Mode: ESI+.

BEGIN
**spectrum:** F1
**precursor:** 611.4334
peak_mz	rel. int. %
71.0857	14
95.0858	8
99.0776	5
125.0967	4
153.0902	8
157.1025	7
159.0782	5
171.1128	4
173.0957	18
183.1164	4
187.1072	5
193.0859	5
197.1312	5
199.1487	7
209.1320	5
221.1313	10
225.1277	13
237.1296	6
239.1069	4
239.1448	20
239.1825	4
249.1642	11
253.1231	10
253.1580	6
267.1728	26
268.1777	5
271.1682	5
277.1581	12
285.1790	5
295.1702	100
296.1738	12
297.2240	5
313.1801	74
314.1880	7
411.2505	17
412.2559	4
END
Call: By mass alone: 95.0858 C7H11+, 71.0857 C5H11+. Retention time: 14.8 min.

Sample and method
Species: Euphorbia cyparissias
MS platform: Maxis II q-TOF
Preparation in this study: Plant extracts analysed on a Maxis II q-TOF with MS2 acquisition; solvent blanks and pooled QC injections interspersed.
Study design: Untargeted LC-MS/MS profiling of various Euphorbia species and plant parts (stems, trunks, pools) with QC and solvent blank runs. The design compares species, with no intervention.
Project: Various plant parts
Keywords: Euphorbia, LC-MS
